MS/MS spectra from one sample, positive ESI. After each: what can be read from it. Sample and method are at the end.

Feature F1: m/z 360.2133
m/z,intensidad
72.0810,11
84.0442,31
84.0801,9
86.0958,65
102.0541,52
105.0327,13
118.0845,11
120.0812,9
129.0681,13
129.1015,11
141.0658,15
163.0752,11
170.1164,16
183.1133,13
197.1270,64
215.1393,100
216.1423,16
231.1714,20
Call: Tentatively Glu-Ile-Val, CCC(C)C(NC(=O)C(N)CCC(=O)O)C(=O)NC(C(=O)O)C(C)C or a related isomer (C16H29N3O6, [M+H]+). Likely class: Polypeptides. Confidence 0.51. It comes off at 2.5 min.
Candidates for C16H29N3O6 [M+H]+, with the chance of each: Glu-Ile-Val, CCC(C)C(NC(=O)C(N)CCC(=O)O)C(=O)NC(C(=O)O)C(C)C 34%; Glu-Leu-Val, CC(C)CC(NC(=O)C(N)CCC(=O)O)C(=O)NC(C(=O)O)C(C)C 9%; something else 57%
Peak formulas, by exact mass: 72.0810 C4H10N+; 84.0442 C4H6NO+; 84.0801 C5H10N+; 86.0958 C5H12N+; 102.0541 C4H8NO2+; 105.0327 C7H5O+; 120.0812 C8H10N+; 129.1015 C6H13N2O+; 141.0658 C6H9N2O2+; 163.0752 C10H11O2+; 170.1164 C9H16NO2+; 197.1270 C10H17N2O2+; 215.1393 C10H19N2O3+; 231.1714 C14H21N3+•

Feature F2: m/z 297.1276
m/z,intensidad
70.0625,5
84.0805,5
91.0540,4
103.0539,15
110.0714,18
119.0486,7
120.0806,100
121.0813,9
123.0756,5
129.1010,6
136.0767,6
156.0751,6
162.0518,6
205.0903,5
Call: Tentatively H-Phe-Met-OH, CSCCC(NC(=O)C(N)Cc1ccccc1)C(=O)O or a related isomer (C14H20N2O3S, [M+H]+). Likely class: Carboxylic acids and derivatives. Confidence 0.69. It comes off at 2.6 min.
Candidates for C14H20N2O3S [M+H]+, with the chance of each: H-Phe-Met-OH, CSCCC(NC(=O)C(N)Cc1ccccc1)C(=O)O 69%; something else 31%
Peak formulas, by exact mass: 84.0805 C5H10N+; 91.0540 C7H7+; 103.0539 C8H7+; 119.0486 C8H7O+; 120.0806 C8H10N+; 123.0756 C3H11N2O3+; 129.1010 C6H13N2O+

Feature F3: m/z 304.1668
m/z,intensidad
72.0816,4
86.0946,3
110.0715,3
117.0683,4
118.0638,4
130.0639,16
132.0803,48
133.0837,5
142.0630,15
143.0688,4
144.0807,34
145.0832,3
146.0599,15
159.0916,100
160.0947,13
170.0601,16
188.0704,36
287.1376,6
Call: Likely tryptophylvaline, CC(C)C(NC(=O)C(N)Cc1c[nH]c2ccccc12)C(=O)O or a close isomer (C16H21N3O3, [M+H]+). Confidence 0.71. It comes off at 2.7 min.
Candidates for C16H21N3O3 [M+H]+, with the chance of each: tryptophylvaline, CC(C)C(NC(=O)C(N)Cc1c[nH]c2ccccc12)C(=O)O 71%; something else 29%
Peak formulas, by exact mass: 118.0638 C8H8N+; 130.0639 C9H8N+; 132.0803 C9H10N+; 144.0807 C10H10N+; 146.0599 C9H8NO+; 159.0916 C10H11N2+; 170.0601 C11H8NO+; 188.0704 C11H10NO2+; 287.1376 C16H19N2O3+ (loss of NH3)

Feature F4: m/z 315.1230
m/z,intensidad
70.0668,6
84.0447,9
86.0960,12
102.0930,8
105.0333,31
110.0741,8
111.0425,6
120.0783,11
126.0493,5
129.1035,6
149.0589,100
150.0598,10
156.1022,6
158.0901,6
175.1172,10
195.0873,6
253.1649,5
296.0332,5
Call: Fragments with one fitting formula: 86.0960 C5H12N+, 84.0447 C4H6NO+. No formula scored well. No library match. It comes off at 2.7 min.

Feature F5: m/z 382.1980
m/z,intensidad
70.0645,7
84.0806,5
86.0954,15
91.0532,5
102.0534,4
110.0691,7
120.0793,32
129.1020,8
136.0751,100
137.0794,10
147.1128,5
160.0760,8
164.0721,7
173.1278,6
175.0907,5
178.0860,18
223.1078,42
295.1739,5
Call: Likely formula C18H27N3O6 ([M+H]+, ion C18H28N3O6+). Confidence 0.95. It comes off at 2.7 min.
Candidates for C18H27N3O6 [M+H]+, with the chance of each: Ser-Tyr-Leu, CC(C)CC(NC(=O)C(Cc1ccc(O)cc1)NC(=O)C(N)CO)C(=O)O 8%; Ser-Tyr-Ile, CCC(C)C(NC(=O)C(Cc1ccc(O)cc1)NC(=O)C(N)CO)C(=O)O 7%; Tyr-Ser-Leu, CC(C)CC(NC(=O)C(CO)NC(=O)C(N)Cc1ccc(O)cc1)C(=O)O 3%; something else 82%
Peak formulas, by exact mass: 70.0645 C4H8N+; 84.0806 C5H10N+; 86.0954 C5H12N+; 91.0532 C7H7+; 129.1020 C6H13N2O+; 136.0751 C8H10NO+; 147.1128 C6H15N2O2+; 160.0760 C10H10NO+; 173.1278 C8H17N2O2+; 178.0860 C10H12NO2+; 223.1078 C11H15N2O3+

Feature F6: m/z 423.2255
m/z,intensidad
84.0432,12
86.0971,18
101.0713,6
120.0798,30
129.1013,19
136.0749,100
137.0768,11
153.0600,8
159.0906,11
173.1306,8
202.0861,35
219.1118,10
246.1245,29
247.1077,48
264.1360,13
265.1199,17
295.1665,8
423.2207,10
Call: Tentatively Gln-Tyr-Leu, CC(C)CC(NC(=O)C(Cc1ccc(O)cc1)NC(=O)C(N)CCC(N)=O)C(=O)O or a related isomer (C20H30N4O6, [M+H]+). Likely class: Polypeptides. Confidence 0.51. It comes off at 2.8 min.
Peak formulas, by exact mass: 84.0432 C4H6NO+; 86.0971 C5H12N+; 101.0713 C4H9N2O+; 120.0798 C8H10N+; 129.1013 C6H13N2O+; 136.0749 C8H10NO+; 159.0906 C10H11N2+; 202.0861 C12H12NO2+; 219.1118 C12H15N2O2+; 246.1245 C15H18O3+•; 247.1077 C13H15N2O3+; 264.1360 C18H18NO+; 265.1199 C18H17O2+; 423.2207 C20H31N4O6+ precursor

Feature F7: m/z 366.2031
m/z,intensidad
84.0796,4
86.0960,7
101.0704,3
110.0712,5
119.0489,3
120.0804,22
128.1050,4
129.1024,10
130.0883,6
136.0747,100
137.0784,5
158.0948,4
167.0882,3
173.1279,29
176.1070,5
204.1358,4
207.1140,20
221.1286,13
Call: Likely formula C18H27N3O5 ([M+H]+, ion C18H28N3O5+). Confidence 0.97. It comes off at 2.8 min.
Candidates for C18H27N3O5 [M+H]+, with the chance of each: Ala-Tyr-Leu, CC(C)CC(NC(=O)C(Cc1ccc(O)cc1)NC(=O)C(C)N)C(=O)O 5%; Ala-Tyr-Ile, CCC(C)C(NC(=O)C(Cc1ccc(O)cc1)NC(=O)C(C)N)C(=O)O 4%; Tyr-Ala-Leu, CC(C)CC(NC(=O)C(C)NC(=O)C(N)Cc1ccc(O)cc1)C(=O)O 4%; something else 87%
Peak formulas, by exact mass: 86.0960 C5H12N+; 110.0712 C5H8N3+; 120.0804 C8H10N+; 129.1024 C6H13N2O+; 136.0747 C8H10NO+; 173.1279 C8H17N2O2+; 176.1070 C11H14NO+; 221.1286 C12H17N2O2+

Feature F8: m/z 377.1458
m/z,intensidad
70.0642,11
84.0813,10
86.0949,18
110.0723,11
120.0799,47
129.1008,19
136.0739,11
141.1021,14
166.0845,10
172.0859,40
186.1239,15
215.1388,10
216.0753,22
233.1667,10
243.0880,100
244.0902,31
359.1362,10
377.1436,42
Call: Likely Riboflavin, Cc1cc2nc3c(=O)[nH]c(=O)nc-3n(CC(O)C(O)C(O)CO)c2cc1C (C17H20N4O6, [M+H]+). Likely class: Pteridines and derivatives. Confidence 0.84. It comes off at 2.9 min.
Candidates for C17H20N4O6 [M+H]+, with the chance of each: Riboflavin, Cc1cc2nc3c(=O)[nH]c(=O)nc-3n(CC(O)C(O)C(O)CO)c2cc1C 84%; something else 16%
Peak formulas, by exact mass: 70.0642 C4H8N+; 84.0813 C5H10N+; 120.0799 C8H10N+; 129.1008 C6H13N2O+; 136.0739 C6H8N4+•; 141.1021 C7H13N2O+; 172.0859 C10H10N3+; 186.1239 C8H16N3O2+; 216.0753 C11H10N3O2+; 377.1436 C17H21N4O6+ precursor

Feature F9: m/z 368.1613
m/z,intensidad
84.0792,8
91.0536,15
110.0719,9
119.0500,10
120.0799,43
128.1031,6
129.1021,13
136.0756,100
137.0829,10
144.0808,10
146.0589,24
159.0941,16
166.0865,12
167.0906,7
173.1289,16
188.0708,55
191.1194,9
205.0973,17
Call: Tentatively YW dipeptide, NC(Cc1ccc(O)cc1)C(=O)NC(Cc1c[nH]c2ccccc12)C(=O)O or a related isomer (C20H21N3O4, [M+H]+). Confidence 0.60. It comes off at 2.9 min.
Candidates for C20H21N3O4 [M+H]+, with the chance of each: YW dipeptide, NC(Cc1ccc(O)cc1)C(=O)NC(Cc1c[nH]c2ccccc12)C(=O)O 60%; something else 40%
Peak formulas, by exact mass: 91.0536 C7H7+; 120.0799 C8H10N+; 129.1021 C6H13N2O+; 136.0756 C8H10NO+; 144.0808 C10H10N+; 146.0589 C9H8NO+; 166.0865 C9H12NO2+; 188.0708 C11H10NO2+; 205.0973 C11H13N2O2+

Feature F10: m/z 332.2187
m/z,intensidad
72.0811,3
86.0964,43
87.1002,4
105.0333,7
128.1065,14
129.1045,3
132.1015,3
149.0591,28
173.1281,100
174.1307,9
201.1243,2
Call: Tentatively Ser-Ile-Leu, CCC(C)C(NC(=O)C(N)CO)C(=O)NC(CC(C)C)C(=O)O or a related isomer (C15H29N3O5, [M+H]+). Confidence 0.51. It comes off at 3.0 min.
Candidates for C15H29N3O5 [M+H]+, with the chance of each: Ser-Ile-Ile, CCC(C)C(NC(=O)C(NC(=O)C(N)CO)C(C)CC)C(=O)O 16%; Ser-Ile-Leu, CCC(C)C(NC(=O)C(N)CO)C(=O)NC(CC(C)C)C(=O)O 10%; Ser-Leu-Leu, CC(C)CC(NC(=O)C(CC(C)C)NC(=O)C(N)CO)C(=O)O 4%; Ser-Leu-Ile, CCC(C)C(NC(=O)C(CC(C)C)NC(=O)C(N)CO)C(=O)O 4%; something else 66%
Peak formulas, by exact mass: 86.0964 C5H12N+; 105.0333 C7H5O+; 128.1065 C7H14NO+; 149.0591 C9H9O2+; 173.1281 C8H17N2O2+

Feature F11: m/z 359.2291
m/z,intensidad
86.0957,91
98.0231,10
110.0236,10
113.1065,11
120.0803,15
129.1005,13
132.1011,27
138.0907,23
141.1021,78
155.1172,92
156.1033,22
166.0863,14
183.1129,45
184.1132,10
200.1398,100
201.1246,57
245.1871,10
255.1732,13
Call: Tentatively Asn-Ile-Leu, CCC(C)C(NC(=O)C(N)CC(N)=O)C(=O)NC(CC(C)C)C(=O)O or a related isomer (C16H30N4O5, [M+H]+). Confidence 0.52. It comes off at 3.0 min.
Peak formulas, by exact mass: 86.0957 C5H12N+; 98.0231 C4H4NO2+; 110.0236 C5H4NO2+; 113.1065 C6H13N2+; 120.0803 C8H10N+; 132.1011 C6H14NO2+; 138.0907 C8H12NO+; 141.1021 C7H13N2O+; 155.1172 C8H15N2O+; 166.0863 C9H12NO2+; 183.1129 C9H15N2O2+

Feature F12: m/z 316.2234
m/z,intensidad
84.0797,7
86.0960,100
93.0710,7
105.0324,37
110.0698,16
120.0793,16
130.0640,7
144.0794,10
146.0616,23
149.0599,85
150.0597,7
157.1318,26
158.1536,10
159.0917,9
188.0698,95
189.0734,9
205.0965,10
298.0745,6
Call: Tentative composition C15H30N3O4+. Confidence 0.61. It comes off at 3.0 min.
Peak formulas, by exact mass: 84.0797 C5H10N+; 86.0960 C5H12N+; 105.0324 C7H5O+; 130.0640 C9H8N+; 144.0794 C10H10N+; 149.0599 C9H9O2+; 158.1536 C9H20NO+; 159.0917 C10H11N2+

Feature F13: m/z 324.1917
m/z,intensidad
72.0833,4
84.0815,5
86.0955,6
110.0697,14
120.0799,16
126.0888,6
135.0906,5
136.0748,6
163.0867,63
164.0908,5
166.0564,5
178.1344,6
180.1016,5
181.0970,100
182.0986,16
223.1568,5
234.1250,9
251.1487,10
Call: Fragments with one fitting formula: 120.0799 C8H10N+, 86.0955 C5H12N+. Commonly read as 120.0799 (phenylalanine immonium), though other structures fit. Tentative formulas, best first: C16H26N3O4+ 0.35. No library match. It comes off at 3.0 min.

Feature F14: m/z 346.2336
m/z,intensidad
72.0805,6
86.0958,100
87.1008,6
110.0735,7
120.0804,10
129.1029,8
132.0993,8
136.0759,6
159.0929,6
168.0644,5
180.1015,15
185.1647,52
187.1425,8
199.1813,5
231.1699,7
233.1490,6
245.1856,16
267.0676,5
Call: Tentatively Thr-Leu-Ile, CCC(C)C(NC(=O)C(CC(C)C)NC(=O)C(N)C(C)O)C(=O)O or a related isomer (C16H31N3O5, [M+H]+). Confidence 0.51. It comes off at 3.1 min.
Peak formulas, by exact mass: 72.0805 C4H10N+; 86.0958 C5H12N+; 120.0804 C8H10N+; 136.0759 C8H10NO+; 168.0644 C8H10NO3+; 180.1015 C10H14NO2+; 185.1647 C10H21N2O+; 187.1425 C9H19N2O2+; 231.1699 C11H23N2O3+; 233.1490 C10H21N2O4+; 245.1856 C12H25N2O3+

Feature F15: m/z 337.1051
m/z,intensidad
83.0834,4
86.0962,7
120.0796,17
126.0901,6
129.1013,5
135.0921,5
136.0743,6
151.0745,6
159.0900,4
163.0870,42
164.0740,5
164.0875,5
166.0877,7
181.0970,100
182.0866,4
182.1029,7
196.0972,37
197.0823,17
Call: Fragments with one fitting formula: 120.0796 C8H10N+, 86.0962 C5H12N+. Commonly read as 120.0796 (phenylalanine immonium), though other structures fit. No formula scored well. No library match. It comes off at 3.2 min.

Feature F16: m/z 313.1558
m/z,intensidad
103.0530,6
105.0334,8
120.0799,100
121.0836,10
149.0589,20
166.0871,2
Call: Tentatively Phe-Phe, NC(Cc1ccccc1)C(=O)NC(Cc1ccccc1)C(=O)O or a related isomer (C18H20N2O3, [M+H]+). Likely class: Carboxylic acids and derivatives. Confidence 0.64. It comes off at 3.2 min.
Candidates for C18H20N2O3 [M+H]+, with the chance of each: Phe-Phe, NC(Cc1ccccc1)C(=O)NC(Cc1ccccc1)C(=O)O 64%; NC(Cc1ccccc1)C(=O)NCCOC(=O)c1ccccc1 (in silico) 4%; something else 32%
Peak formulas, by exact mass: 103.0530 C8H7+; 105.0334 C7H5O+; 120.0799 C8H10N+; 149.0589 C9H9O2+

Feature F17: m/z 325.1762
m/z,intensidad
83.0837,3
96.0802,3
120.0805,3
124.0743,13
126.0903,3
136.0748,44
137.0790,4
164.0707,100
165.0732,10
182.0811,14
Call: Tentative composition C16H25N2O5+. This spectrum alone may not be enough to confirm it. Confidence 0.72. It comes off at 3.2 min.
Peak formulas, by exact mass: 124.0743 C7H10NO+; 136.0748 C8H10NO+; 164.0707 C9H10NO2+; 182.0811 C9H12NO3+

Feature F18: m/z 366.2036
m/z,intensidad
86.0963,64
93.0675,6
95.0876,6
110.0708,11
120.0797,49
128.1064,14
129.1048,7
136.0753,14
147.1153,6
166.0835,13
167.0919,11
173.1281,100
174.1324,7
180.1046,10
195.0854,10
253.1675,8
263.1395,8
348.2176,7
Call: Likely formula C18H27N3O5 ([M+H]+, ion C18H28N3O5+). Likely class: Polypeptides. Confidence 0.95. It comes off at 3.2 min.
Candidates for C18H27N3O5 [M+H]+, with the chance of each: Ser-Leu-Phe, CC(C)CC(NC(=O)C(N)CO)C(=O)NC(Cc1ccccc1)C(=O)O 21%; Ser-Ile-Phe, CCC(C)C(NC(=O)C(N)CO)C(=O)NC(Cc1ccccc1)C(=O)O 5%; Leu-Ser-Phe, CC(C)CC(N)C(=O)NC(CO)C(=O)NC(Cc1ccccc1)C(=O)O 3%; something else 71%
Peak formulas, by exact mass: 86.0963 C5H12N+; 110.0708 C5H8N3+; 120.0797 C8H10N+; 128.1064 C7H14NO+; 136.0753 C8H10NO+; 173.1281 C8H17N2O2+; 263.1395 C14H19N2O3+

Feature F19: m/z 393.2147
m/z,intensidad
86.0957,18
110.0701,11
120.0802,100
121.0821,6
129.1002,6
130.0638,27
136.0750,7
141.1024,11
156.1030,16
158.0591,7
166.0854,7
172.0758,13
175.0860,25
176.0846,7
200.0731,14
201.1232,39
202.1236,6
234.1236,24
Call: Likely formula C19H28N4O5 ([M+H]+, ion C19H29N4O5+). Likely class: Polypeptides. Confidence 0.96. It comes off at 3.3 min.
Candidates for C19H28N4O5 [M+H]+, with the chance of each: Asn-Phe-Leu, CC(C)CC(NC(=O)C(Cc1ccccc1)NC(=O)C(N)CC(N)=O)C(=O)O 30%; Asn-Phe-Ile, CCC(C)C(NC(=O)C(Cc1ccccc1)NC(=O)C(N)CC(N)=O)C(=O)O 9%; something else 61%
Peak formulas, by exact mass: 86.0957 C5H12N+; 110.0701 C5H8N3+; 120.0802 C8H10N+; 130.0638 C9H8N+; 136.0750 C8H10NO+; 141.1024 C7H13N2O+; 158.0591 C10H8NO+; 166.0854 C9H12NO2+; 172.0758 C11H10NO+; 175.0860 C10H11N2O+; 201.1232 C9H17N2O3+; 234.1236 C12H16N3O2+

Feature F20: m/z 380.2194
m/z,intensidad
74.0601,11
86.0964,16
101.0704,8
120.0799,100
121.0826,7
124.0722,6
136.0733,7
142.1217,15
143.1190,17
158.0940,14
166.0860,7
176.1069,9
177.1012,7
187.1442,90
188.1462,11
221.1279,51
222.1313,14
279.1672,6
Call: Tentatively Thr-Leu-Phe, CC(C)CC(NC(=O)C(N)C(C)O)C(=O)NC(Cc1ccccc1)C(=O)O or a related isomer (C19H29N3O5, [M+H]+). Likely class: Polypeptides. Confidence 0.52. It comes off at 3.3 min.
Candidates for C19H29N3O5 [M+H]+, with the chance of each: Thr-Leu-Phe, CC(C)CC(NC(=O)C(N)C(C)O)C(=O)NC(Cc1ccccc1)C(=O)O 9%; Thr-Phe-Leu, CC(C)CC(NC(=O)C(Cc1ccccc1)NC(=O)C(N)C(C)O)C(=O)O 6%; Thr-Phe-Ile, CCC(C)C(NC(=O)C(Cc1ccccc1)NC(=O)C(N)C(C)O)C(=O)O 4%; Thr-Ile-Phe, CCC(C)C(NC(=O)C(N)C(C)O)C(=O)NC(Cc1ccccc1)C(=O)O 4%; something else 77%
Peak formulas, by exact mass: 74.0601 C3H8NO+; 86.0964 C5H12N+; 101.0704 C4H9N2O+; 120.0799 C8H10N+; 142.1217 C8H16NO+; 166.0860 C9H12NO2+; 176.1069 C11H14NO+; 177.1012 C10H13N2O+; 187.1442 C9H19N2O2+; 221.1279 C12H17N2O2+

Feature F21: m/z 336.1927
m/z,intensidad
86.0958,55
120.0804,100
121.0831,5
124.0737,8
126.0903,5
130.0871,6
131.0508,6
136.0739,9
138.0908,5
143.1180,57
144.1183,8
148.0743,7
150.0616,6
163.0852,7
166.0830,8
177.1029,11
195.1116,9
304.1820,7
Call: Tentatively Gly-Leu-Phe, CC(C)CC(NC(=O)CN)C(=O)NC(Cc1ccccc1)C(=O)O or a related isomer (C17H25N3O4, [M+H]+). Confidence 0.52. It comes off at 3.4 min.
Candidates for C17H25N3O4 [M+H]+, with the chance of each: Gly-Ile-Phe, CCC(C)C(NC(=O)CN)C(=O)NC(Cc1ccccc1)C(=O)O 22%; Gly-Leu-Phe, CC(C)CC(NC(=O)CN)C(=O)NC(Cc1ccccc1)C(=O)O 19%; something else 59%
Peak formulas, by exact mass: 86.0958 C5H12N+; 120.0804 C8H10N+; 126.0903 C7H12NO+; 138.0908 C8H12NO+; 143.1180 C7H15N2O+; 148.0743 C9H10NO+; 163.0852 C9H11N2O+; 195.1116 C10H15N2O2+

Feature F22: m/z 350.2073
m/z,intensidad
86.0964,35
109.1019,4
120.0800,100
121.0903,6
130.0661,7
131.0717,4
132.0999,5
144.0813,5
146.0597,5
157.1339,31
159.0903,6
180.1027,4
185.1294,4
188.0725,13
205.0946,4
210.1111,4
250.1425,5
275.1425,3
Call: Tentatively Ala-Leu-Phe, CC(C)CC(NC(=O)C(C)N)C(=O)NC(Cc1ccccc1)C(=O)O or a related isomer (C18H27N3O4, [M+H]+). Confidence 0.52. It comes off at 3.4 min.
Candidates for C18H27N3O4 [M+H]+, with the chance of each: Ala-Leu-Phe, CC(C)CC(NC(=O)C(C)N)C(=O)NC(Cc1ccccc1)C(=O)O 6%; Ala-Ile-Phe, CCC(C)C(NC(=O)C(C)N)C(=O)NC(Cc1ccccc1)C(=O)O 5%; Ala-Phe-Leu, CC(C)CC(NC(=O)C(Cc1ccccc1)NC(=O)C(C)N)C(=O)O 5%; Leu-Ala-Phe, CC(C)CC(N)C(=O)NC(C)C(=O)NC(Cc1ccccc1)C(=O)O 4%; something else 80%
Peak formulas, by exact mass: 86.0964 C5H12N+; 120.0800 C8H10N+; 146.0597 C9H8NO+; 157.1339 C8H17N2O+; 159.0903 C10H11N2+; 250.1425 C14H20NO3+

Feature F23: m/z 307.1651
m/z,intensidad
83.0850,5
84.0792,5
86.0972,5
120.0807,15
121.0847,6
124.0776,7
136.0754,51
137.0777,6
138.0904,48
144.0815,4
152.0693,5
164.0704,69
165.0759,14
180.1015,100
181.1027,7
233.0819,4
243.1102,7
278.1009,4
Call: Composition C16H23N2O4+; not identified further. This scan alone may not settle the call. Confidence 0.94. It comes off at 3.4 min.
Peak formulas, by exact mass: 83.0850 C6H11+; 120.0807 C8H10N+; 136.0754 C8H10NO+; 138.0904 C8H12NO+; 152.0693 C8H10NO2+; 164.0704 C9H10NO2+; 180.1015 C10H14NO2+

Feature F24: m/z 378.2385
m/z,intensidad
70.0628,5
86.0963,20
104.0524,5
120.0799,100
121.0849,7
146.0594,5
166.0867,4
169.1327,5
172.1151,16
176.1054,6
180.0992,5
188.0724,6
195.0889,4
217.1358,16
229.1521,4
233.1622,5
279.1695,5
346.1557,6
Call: Tentatively Phe-Leu-Val, CC(C)CC(NC(=O)C(N)Cc1ccccc1)C(=O)NC(C(=O)O)C(C)C or a related isomer (C20H31N3O4, [M+H]+). Confidence 0.51. It comes off at 3.4 min.
Peak formulas, by exact mass: 86.0963 C5H12N+; 120.0799 C8H10N+; 146.0594 C9H8NO+; 169.1327 C9H17N2O+; 176.1054 C11H14NO+; 279.1695 C15H23N2O3+ (loss of C5H9NO)

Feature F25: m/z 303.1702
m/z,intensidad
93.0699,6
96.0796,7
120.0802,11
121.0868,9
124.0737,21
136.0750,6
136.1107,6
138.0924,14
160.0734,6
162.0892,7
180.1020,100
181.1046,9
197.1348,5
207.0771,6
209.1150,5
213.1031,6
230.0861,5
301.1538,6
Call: Likely formula C17H22N2O3 ([M+H]+, ion C17H23N2O3+). This scan alone may not settle the call. Confidence 0.79. It comes off at 3.5 min.
Peak formulas, by exact mass: 93.0699 C7H9+; 96.0796 C6H10N+; 120.0802 C8H10N+; 136.0750 C8H10NO+; 136.1107 C9H14N+; 180.1020 C10H14NO2+

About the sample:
Organism or sample type: Homo sapiens
Mass spectrometer: maXis
Preparation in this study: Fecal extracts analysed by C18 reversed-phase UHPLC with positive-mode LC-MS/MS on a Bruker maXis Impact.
Sample metadata: method: C18 RP-UHPLC, positive mode, Bruker maXis Impact; time: post supplementation; material: feces; treatment: ketone supplementation with ketogenic diet
Data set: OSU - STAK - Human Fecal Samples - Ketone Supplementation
Tags: fecal, ketone, human
Repository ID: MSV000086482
